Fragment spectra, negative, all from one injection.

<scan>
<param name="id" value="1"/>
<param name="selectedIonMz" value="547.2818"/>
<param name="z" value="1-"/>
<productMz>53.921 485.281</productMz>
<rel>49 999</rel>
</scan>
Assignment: Candidate ion formulas, none certain: C30H44O7P- (score 0.59, explains 65%). If right, neutral C30H45O7P, [M-H]-. Retention time: 1.4 min. Energy setting: 35.

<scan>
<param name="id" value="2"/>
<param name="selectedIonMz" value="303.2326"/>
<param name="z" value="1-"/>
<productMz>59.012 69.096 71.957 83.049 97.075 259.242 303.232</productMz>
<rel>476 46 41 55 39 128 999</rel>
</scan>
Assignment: Ion formula C20H31O2-; adduct and structure open. Retention time: 1.4 min. Energy setting: 35.

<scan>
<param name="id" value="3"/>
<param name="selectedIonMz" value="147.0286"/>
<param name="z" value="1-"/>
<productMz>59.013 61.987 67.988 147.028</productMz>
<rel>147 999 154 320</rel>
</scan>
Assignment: Likely inorganic or metal-containing ion. This scan alone may not settle the call. Estimated probability 0.78. The spectrum may be mixed. Retention time: 1.1 min. Energy setting: 35.

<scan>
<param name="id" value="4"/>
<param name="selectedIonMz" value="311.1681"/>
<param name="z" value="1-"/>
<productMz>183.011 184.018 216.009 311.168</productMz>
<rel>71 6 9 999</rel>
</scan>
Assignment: Ion formula C17H27O3S-; adduct and structure open. This scan alone may not settle the call. Retention time: 1.5 min. Energy setting: 35.

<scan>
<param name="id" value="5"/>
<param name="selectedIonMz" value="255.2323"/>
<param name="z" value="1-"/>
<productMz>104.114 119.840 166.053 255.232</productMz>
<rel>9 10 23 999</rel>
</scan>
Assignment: Ion formula C16H31O2-; adduct and structure open. Retention time: 1.3 min. Energy setting: 35.

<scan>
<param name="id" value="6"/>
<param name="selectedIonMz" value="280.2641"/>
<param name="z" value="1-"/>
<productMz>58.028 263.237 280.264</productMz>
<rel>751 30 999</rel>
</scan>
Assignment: Ion formula C18H34NO-; adduct and structure open. Retention time: 1.4 min. Energy setting: 35.

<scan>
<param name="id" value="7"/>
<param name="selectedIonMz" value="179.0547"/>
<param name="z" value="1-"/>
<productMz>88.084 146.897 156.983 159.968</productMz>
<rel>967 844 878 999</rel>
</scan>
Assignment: Tentative composition C6H11O6-. This ion alone may not settle the call. Much of the strong signal is not assigned to this ion. Retention time: 1.3 min. Energy setting: 35.

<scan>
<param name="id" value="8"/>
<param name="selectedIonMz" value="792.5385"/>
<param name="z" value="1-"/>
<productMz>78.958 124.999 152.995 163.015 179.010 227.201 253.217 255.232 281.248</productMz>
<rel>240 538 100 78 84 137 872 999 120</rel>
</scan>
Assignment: Tentatively CCCCCCCCCCCCCCCC(=O)OCC(COP(=O)(O)OCCNC(=O)OCCOC)OC(=O)CCCCCCCCCCCCCCC or a related isomer (C41H80NO11P, [M-H]-). Estimated probability 0.51. Retention time: 1.5 min. Energy setting: 35.
Ranked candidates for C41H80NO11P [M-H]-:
CCCCCCCCCCCCCCCC(=O)OCC(COP(=O)(O)OCCNC(=O)OCCOC)OC(=O)CCCCCCCCCCCCCCC: 0.51
not listed: 0.49
Fragment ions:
m/z 227.201 C14H27O2-
m/z 253.217 C16H29O2-
m/z 255.232 C16H31O2-
m/z 281.248 C18H33O2-

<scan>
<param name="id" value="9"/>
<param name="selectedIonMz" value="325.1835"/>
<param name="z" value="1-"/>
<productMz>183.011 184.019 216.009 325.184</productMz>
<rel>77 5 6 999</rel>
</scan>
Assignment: Ion formula C18H29O3S-; adduct and structure open. This scan alone may not settle the call. Retention time: 1.5 min. Energy setting: 35.

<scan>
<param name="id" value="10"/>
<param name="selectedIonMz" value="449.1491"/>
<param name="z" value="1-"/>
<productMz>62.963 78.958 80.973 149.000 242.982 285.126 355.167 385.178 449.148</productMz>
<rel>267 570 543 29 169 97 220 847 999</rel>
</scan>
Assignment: C19H31O8P2-; most likely C19H32O8P2 as [M-H]-. No structure assigned. Retention time: 1.6 min. Energy setting: 35.

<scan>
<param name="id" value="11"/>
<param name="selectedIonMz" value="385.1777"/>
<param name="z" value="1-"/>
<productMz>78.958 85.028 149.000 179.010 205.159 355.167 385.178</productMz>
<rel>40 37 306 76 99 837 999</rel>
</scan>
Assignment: Likely metal adduct ion. Estimated probability 0.50. Retention time: 1.6 min. Energy setting: 35.

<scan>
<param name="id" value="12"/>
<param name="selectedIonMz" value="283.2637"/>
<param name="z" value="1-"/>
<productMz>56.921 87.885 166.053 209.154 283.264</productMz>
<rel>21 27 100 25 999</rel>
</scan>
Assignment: Ion formula C18H35O2-; adduct and structure open. Retention time: 1.1 min. Energy setting: 35.

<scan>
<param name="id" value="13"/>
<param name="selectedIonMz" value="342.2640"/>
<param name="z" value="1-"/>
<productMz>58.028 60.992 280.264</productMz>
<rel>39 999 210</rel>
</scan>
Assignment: Ion formula C19H36NO4-; adduct and structure open. This ion alone may not settle the call. Retention time: 1.6 min. Energy setting: 35.

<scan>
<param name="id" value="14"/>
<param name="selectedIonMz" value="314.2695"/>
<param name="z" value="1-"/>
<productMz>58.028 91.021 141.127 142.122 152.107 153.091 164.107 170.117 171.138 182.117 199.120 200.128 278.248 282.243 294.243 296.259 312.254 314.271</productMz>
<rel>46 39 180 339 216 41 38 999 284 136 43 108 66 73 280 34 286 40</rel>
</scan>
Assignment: Ion formula C18H36NO3-; adduct and structure open. Retention time: 1.6 min. Energy setting: 35.

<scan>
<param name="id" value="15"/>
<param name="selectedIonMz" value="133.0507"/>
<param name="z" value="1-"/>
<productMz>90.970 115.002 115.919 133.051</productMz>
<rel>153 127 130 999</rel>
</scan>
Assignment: Ion formula C5H9O4-; adduct and structure open. This scan alone may not settle the call. Retention time: 1.3 min. Energy setting: 35.

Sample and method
Organism: Mus musculus
Instrument: Thermo Q Exactive Orbitrap
Preparation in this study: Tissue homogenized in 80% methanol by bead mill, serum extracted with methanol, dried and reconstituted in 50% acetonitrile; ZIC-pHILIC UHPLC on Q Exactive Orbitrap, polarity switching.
Sample metadata: treatment: 13C-glucose infusion of dam for 3 hours; genotype: Akita diabetic dam; health: diabetic pregnancy (hyperglycemic); material: fetal brain; time: embryonic day 18
Project: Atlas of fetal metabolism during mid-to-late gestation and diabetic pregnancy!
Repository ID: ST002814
